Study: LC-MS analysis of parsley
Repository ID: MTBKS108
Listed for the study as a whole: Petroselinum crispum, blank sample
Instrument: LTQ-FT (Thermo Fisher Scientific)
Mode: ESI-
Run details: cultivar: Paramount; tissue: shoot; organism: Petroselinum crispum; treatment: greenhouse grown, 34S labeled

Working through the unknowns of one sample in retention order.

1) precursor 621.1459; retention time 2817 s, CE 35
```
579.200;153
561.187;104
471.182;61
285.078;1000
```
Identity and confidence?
Ion C28H29O16-, likely [M-H]- of C28H30O16; structure open. A better scan would help confirm this. Estimated probability 0.92.
Peak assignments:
  285.078 C16H13O5-

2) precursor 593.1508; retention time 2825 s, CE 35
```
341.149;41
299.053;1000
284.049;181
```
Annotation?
Composition C27H29O15-; not identified further. A better scan would help confirm this.

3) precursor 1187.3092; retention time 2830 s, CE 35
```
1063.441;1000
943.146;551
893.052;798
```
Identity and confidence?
Ion formula probably C54H59O30-. Estimated probability 0.86.
Peak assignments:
  943.146 C41H35O26-
  893.052 C35H25O28-

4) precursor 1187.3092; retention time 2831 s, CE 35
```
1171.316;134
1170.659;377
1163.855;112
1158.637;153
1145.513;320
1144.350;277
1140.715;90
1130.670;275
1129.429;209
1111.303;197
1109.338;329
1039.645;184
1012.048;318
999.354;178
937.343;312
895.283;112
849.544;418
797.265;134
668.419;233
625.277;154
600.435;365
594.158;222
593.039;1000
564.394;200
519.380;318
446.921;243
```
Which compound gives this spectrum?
Ion formula probably C54H59O30-. Much of the strong signal is not assigned to this ion.

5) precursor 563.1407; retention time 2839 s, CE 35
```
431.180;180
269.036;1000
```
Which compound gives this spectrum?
Composition C26H27O14-; not identified further. A better scan would help confirm this. Much of the strong signal is not assigned to this ion.

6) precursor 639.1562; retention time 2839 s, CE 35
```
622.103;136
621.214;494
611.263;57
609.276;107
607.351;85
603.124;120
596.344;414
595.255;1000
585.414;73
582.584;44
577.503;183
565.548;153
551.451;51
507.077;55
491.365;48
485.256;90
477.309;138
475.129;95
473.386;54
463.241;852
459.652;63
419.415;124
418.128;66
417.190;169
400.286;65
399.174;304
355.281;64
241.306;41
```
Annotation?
Ion formula probably C28H31O17-. Much of the strong signal is not assigned to this ion.

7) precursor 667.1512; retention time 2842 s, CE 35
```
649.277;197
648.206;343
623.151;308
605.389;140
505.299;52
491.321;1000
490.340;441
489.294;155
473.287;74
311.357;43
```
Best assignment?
Ion formula probably C29H31O18-. Much of the strong signal is not assigned to this ion.

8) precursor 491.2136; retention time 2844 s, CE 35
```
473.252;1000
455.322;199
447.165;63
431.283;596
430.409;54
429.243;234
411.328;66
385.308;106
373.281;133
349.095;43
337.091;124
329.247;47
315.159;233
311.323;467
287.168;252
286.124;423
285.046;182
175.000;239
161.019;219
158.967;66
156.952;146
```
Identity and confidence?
Ion formula probably C22H35O12-. A better scan would help confirm this. Much of the strong signal is not assigned to this ion.

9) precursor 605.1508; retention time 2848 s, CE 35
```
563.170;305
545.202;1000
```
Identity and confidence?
Composition C28H29O15-; not identified further. A better scan would help confirm this. Much of the strong signal is not assigned to this ion.

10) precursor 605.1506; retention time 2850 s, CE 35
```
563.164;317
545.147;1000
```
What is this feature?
Composition C28H29O15-; not identified further. A better scan would help confirm this.

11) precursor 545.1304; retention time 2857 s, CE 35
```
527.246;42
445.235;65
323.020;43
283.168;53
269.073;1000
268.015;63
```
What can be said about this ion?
Ion formula probably C26H25O13-. This ion alone may not settle the call. Much of the strong signal is not assigned to this ion.

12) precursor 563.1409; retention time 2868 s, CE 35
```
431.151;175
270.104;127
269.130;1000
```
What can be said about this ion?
Composition C26H27O14-; not identified further. A better scan would help confirm this. Much of the strong signal is not assigned to this ion.

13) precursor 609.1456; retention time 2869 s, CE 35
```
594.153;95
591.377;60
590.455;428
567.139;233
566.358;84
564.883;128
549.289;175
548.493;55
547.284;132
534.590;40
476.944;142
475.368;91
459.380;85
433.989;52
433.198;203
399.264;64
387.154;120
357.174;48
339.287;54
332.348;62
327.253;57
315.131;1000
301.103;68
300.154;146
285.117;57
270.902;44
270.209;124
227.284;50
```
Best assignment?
Composition C27H29O16-; not identified further.

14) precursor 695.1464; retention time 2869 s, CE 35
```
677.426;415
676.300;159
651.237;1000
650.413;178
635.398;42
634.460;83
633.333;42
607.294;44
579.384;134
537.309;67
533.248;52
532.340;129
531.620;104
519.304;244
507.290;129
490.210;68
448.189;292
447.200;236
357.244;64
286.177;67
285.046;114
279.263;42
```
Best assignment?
Ion formula probably C30H31O19-. A better scan would help confirm this. Much of the strong signal is not assigned to this ion.

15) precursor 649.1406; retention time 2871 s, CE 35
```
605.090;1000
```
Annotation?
Ion formula probably C29H29O17-. A better scan would help confirm this. Much of the strong signal is not assigned to this ion.

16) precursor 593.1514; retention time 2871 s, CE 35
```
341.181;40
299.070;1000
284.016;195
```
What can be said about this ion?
Ion formula probably C27H29O15-. Estimated probability 0.82.
Peak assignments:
  299.070 C20H11O3-
Chance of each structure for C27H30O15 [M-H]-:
  kaempferol-3-O-rutinoside, CC1OC(OCC2OC(Oc3c(-c4ccc(O)cc4)oc4cc(O)cc(O)c4c3=O)C(O)C(O)C2O)C(O)C(O)C1O (0.13)
  other (0.87)

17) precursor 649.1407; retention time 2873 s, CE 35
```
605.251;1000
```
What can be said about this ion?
Ion formula probably C29H29O17-. This ion alone may not settle the call. Much of the strong signal is not assigned to this ion.

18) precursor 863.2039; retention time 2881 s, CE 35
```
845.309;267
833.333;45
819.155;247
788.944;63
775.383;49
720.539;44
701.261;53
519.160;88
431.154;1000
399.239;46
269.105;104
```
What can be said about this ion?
Ion formula probably C42H39O20-. Estimated probability 0.77.
Peak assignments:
  431.154 C19H27O11-

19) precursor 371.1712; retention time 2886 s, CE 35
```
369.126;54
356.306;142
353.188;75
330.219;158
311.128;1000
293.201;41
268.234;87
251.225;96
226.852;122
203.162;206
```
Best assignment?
Composition C18H27O8-; not identified further. A better scan would help confirm this. Much of the strong signal is not assigned to this ion.
